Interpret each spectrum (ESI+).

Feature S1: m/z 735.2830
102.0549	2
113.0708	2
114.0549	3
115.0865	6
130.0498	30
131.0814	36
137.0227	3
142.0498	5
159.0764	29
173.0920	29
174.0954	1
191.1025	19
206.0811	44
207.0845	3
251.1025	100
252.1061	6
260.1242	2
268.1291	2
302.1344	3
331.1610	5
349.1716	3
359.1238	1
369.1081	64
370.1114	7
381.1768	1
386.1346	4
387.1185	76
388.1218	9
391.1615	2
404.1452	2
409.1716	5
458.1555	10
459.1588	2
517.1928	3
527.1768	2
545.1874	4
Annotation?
Small ions: 173.0920 C7H13N2O3+, 159.0764 C6H11N2O3+, 131.0814 C5H11N2O2+, 130.0498 C5H8NO3+, 115.0865 C5H11N2O+. Tentative formulas, best first: C31H47N2O18+ (97% of fragment height). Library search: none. Observed at 3.1 min.

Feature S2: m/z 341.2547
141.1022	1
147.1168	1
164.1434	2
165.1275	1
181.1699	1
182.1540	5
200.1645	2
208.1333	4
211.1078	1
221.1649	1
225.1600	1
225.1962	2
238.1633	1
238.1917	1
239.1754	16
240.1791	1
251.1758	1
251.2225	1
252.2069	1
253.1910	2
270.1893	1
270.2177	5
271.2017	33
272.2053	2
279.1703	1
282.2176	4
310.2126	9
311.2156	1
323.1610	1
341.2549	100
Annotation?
Precursor loses CH5N to 310.2126. Small ions: 164.1434 C11H18N+. Tentative formulas, best first: C17H33N4O3+ (90% of fragment height). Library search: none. Observed at 3.3 min.

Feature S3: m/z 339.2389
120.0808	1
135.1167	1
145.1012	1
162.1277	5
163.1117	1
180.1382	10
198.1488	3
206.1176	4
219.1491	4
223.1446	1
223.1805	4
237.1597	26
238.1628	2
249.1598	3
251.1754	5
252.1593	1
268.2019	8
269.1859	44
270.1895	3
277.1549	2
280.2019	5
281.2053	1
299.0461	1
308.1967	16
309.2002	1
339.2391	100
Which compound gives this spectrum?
Precursor loses CH5N to 308.1967. Small ions: 162.1277 C11H16N+. Tentative formulas, best first: C17H31N4O3+ (88% of fragment height). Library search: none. Observed at 3.2 min.

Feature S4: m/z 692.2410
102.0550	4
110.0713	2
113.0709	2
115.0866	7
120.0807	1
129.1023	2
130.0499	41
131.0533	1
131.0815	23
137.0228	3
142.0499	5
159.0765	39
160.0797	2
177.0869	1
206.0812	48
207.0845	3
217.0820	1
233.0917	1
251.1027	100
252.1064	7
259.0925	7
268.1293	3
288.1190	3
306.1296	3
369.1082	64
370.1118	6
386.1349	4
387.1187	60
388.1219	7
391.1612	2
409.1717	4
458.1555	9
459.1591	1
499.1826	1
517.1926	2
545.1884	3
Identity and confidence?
Small ions: 159.0765 C6H11N2O3+, 142.0499 C6H8NO3+, 131.0815 C5H11N2O2+, 130.0499 C5H8NO3+, 115.0866 C5H11N2O+. No formula scored well. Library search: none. Observed at 3.2 min.

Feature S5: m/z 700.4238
129.1023	5	C6H13N2O+
136.0757	3
183.1126	3
185.1648	10	C10H21N2O+
189.1234	4
199.1805	15	C11H23N2O+
201.1232	12	C9H17N2O3+
213.1598	21	C11H21N2O2+
227.1754	26	C12H23N2O2+
229.1183	7	C10H17N2O4+
258.1447	5	C11H20N3O4+
286.1397	100
287.1429	7
326.2438	7	C17H32N3O3+
340.1872	4
342.2023	5
353.2182	8
354.2022	15
371.2290	64
372.2328	6
381.2132	4
385.2082	16
399.2239	92
400.2272	10
439.2914	5
452.2861	3
453.2707	8
466.3022	4
467.2857	15
470.2970	9
480.2823	4
484.3133	22
498.2924	24	C23H40N5O7+
512.3080	16	C24H42N5O7+
513.3121	3
583.3829	3
Identity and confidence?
Ion C32H58N7O10+, likely [M+H]+ of C32H57N7O10; structure open. A better scan would help confirm this. Observed at 3.2 min.

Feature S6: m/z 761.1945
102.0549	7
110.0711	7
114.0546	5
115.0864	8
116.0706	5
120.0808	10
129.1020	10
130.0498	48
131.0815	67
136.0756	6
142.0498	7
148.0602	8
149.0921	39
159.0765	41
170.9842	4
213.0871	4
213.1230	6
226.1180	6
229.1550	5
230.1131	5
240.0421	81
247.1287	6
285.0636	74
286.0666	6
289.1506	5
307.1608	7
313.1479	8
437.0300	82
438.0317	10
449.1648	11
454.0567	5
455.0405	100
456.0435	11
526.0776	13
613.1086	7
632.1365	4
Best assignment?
Small ions: 159.0765 C6H11N2O3+, 149.0921 C5H13N2O3+, 142.0498 C6H8NO3+, 131.0815 C5H11N2O2+, 130.0498 C5H8NO3+, 120.0808 C8H10N+, 115.0864 C5H11N2O+, 110.0711 C5H8N3+, 102.0549 C4H8NO2+. No formula scored well. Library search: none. Observed at 3.3 min.

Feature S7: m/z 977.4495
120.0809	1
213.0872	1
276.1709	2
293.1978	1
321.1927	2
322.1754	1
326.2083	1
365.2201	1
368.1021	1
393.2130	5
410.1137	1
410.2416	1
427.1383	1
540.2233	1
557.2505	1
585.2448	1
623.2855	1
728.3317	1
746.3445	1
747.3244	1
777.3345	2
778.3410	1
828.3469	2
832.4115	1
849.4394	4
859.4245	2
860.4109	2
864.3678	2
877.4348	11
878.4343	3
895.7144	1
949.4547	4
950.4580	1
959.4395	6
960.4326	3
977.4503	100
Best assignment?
Precursor loses H2O to 959.4395, CO to 949.4547. Small ions: 120.0809 C8H10N+. No formula scored well. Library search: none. Observed at 3.6 min.

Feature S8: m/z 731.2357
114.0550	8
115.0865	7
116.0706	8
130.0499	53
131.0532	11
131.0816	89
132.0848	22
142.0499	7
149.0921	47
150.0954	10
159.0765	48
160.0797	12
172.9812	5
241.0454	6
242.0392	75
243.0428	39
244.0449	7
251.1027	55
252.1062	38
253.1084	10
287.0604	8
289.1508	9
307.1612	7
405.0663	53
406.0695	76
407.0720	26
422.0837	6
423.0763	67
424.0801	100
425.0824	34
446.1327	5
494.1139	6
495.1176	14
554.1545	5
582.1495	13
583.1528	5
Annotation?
Small ions: 159.0765 C6H11N2O3+, 149.0921 C5H13N2O3+, 142.0499 C6H8NO3+, 131.0816 C5H11N2O2+, 130.0499 C5H8NO3+, 116.0706 C5H10NO2+, 115.0865 C5H11N2O+, 114.0550 C5H8NO2+. No formula scored well. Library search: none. Observed at 3.4 min.

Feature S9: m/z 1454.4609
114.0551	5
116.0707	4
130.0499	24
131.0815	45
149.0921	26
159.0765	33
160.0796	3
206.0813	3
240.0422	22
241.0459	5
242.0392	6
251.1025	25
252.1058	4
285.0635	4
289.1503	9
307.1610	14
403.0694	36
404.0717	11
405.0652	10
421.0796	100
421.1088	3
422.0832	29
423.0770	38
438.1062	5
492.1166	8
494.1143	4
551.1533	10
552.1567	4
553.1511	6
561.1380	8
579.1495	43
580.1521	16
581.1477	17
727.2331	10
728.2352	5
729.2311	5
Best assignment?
Small ions: 159.0765 C6H11N2O3+, 149.0921 C5H13N2O3+, 131.0815 C5H11N2O2+, 130.0499 C5H8NO3+, 114.0551 C5H8NO2+. No formula scored well. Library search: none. Observed at 3.3 min.

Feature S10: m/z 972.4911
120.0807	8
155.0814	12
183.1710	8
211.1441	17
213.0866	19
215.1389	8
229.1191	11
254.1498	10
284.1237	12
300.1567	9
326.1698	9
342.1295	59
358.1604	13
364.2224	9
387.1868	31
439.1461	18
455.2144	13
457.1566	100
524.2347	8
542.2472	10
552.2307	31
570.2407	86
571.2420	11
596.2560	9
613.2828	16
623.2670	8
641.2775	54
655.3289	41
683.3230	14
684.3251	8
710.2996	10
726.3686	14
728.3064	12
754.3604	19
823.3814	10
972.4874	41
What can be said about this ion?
Small ions: 120.0807 C8H10N+. No formula scored well. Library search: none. Observed at 3.3 min.

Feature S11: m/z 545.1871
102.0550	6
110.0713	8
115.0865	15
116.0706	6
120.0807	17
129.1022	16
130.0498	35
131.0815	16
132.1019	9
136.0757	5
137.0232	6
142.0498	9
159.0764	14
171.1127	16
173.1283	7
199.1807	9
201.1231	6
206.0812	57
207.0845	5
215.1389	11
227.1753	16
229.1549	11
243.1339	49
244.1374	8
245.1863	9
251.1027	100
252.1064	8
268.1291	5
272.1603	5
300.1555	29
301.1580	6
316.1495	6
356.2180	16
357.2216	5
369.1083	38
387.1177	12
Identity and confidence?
Small ions: 159.0764 C6H11N2O3+, 142.0498 C6H8NO3+, 131.0815 C5H11N2O2+, 130.0498 C5H8NO3+, 120.0807 C8H10N+, 116.0706 C5H10NO2+, 115.0865 C5H11N2O+, 102.0550 C4H8NO2+. Possible markers: 120.0807 (phenylalanine immonium). No formula scored well. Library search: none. Observed at 3.2 min.

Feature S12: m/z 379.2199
120.0806	1	C8H10N+
123.0802	1	C8H11O+
165.0884	2	C8H14NaO2+
167.0791	3	C6H12N2NaO2+
219.1106	1	C10H16N2NaO2+
237.1209	11	C10H18N2NaO3+
238.1246	1
379.2204	100	C18H32N2NaO5+ (precursor)
Annotation?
Best ion formula, uncertain: C18H32N2NaO5+. Observed at 3.5 min.

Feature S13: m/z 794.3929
129.1022	4	C6H13N2O+
136.0757	48	C8H10NO+
183.1488	5	C10H19N2O+
185.1283	7	C9H17N2O2+
199.1805	6	C11H23N2O+
201.1233	10	C9H17N2O3+
207.1129	4	C11H15N2O2+
213.1234	7	C10H17N2O3+
227.1754	11	C12H23N2O2+
229.1183	19	C10H17N2O4+
235.1075	5	C12H15N2O3+
245.0765	7	C9H13N2O6+
249.1595	9	C14H21N2O2+
265.1181	13	C13H17N2O4+
277.1549	8	C15H21N2O3+
293.1132	27
298.2123	4	C15H28N3O3+
340.1499	8
342.2025	22
358.1612	19
361.1757	7
408.1402	100
409.1435	11
413.2395	5
425.2413	5
453.2335	5
471.2444	8
476.2023	16	C23H30N3O8+
479.1778	5
493.2294	19
521.2242	23
547.2417	7	C26H35N4O9+
589.2867	10
592.2621	6	C27H38N5O10+
606.3135	9
634.3094	4
Which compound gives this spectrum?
Best ion formula, uncertain: C36H56N7O13+. This ion alone may not settle the call. Observed at 3.2 min.

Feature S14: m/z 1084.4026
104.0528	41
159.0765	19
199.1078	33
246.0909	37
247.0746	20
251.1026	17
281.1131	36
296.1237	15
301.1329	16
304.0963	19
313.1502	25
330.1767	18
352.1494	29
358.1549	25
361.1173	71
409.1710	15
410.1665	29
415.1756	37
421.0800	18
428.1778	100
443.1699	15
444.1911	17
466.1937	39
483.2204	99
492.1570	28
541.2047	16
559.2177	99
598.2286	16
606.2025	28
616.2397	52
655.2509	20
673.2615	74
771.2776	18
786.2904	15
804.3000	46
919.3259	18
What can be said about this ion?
Small ions: 159.0765 C6H11N2O3+. No formula scored well. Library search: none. Observed at 3.4 min.

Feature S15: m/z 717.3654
102.0549	3
110.0713	3
116.0704	4
120.0807	4	C8H10N+
129.1022	8	C6H13N2O+
132.1017	4
136.0754	4
159.0915	3
183.1126	4	C9H15N2O2+
197.1283	5	C10H17N2O2+
201.1233	27	C9H17N2O3+
213.0873	3
215.1392	25	C10H19N2O3+
217.0823	3
227.0665	3
227.1755	2
229.1184	31
243.1339	40
244.1372	3
245.0767	14	C9H13N2O6+
247.1289	22
272.1603	3
312.1549	3
340.1508	7	C15H22N3O6+
342.1292	6
342.2024	4
344.1453	18
358.1609	100
358.1841	3
359.1643	7
409.1714	4
443.2506	10
455.1772	5
471.2456	5
473.1880	7	C19H29N4O10+
586.2725	5	C25H40N5O11+
Which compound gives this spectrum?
Best ion formula, uncertain: C31H53N6O13+. Observed at 3.2 min.
Possible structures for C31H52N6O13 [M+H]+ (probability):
CC(C)CC(NC(=O)C(CC(=O)O)NC(=O)C(CC(C)C)NC(=O)C(CCC(=O)O)NC(=O)C(CC(C)C)NC(=O)C(N)CC(=O)O)C(=O)O (0.12)
CCC(C)C(NC(=O)C(N)CC(=O)O)C(=O)NC(CC(C)C)C(=O)NC(CCC(=O)O)C(=O)NC(C(=O)NC(CCC(=O)O)C(=O)O)C(C)C (in silico) (0.04)
CCC(C)C(NC(=O)C(NC(=O)C(CCC(=O)O)NC(=O)C(CC(=O)O)NC(=O)C(CC(C)C)NC(=O)C(N)CC(=O)O)C(C)CC)C(=O)O (in silico) (0.03)
something else (0.81)

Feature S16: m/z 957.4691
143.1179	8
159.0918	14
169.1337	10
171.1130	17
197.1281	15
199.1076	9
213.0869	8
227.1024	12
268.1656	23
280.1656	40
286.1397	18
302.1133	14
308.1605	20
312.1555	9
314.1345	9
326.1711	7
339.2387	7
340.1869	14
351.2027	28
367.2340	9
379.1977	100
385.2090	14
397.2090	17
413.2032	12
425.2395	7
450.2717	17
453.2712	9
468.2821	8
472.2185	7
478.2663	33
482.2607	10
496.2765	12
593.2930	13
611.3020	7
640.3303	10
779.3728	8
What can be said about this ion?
Small ions: 171.1130 C8H15N2O2+, 169.1337 C9H17N2O+, 159.0918 C10H11N2+, 143.1179 C7H15N2O+. No formula scored well. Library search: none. Observed at 3.3 min.

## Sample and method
Organism or sample type: Streptomyces sp.
Instrument: Q Exactive
Extract: methanol
Medium: ISP-2 agar
Material: culture extract
Time: 14 days
Method: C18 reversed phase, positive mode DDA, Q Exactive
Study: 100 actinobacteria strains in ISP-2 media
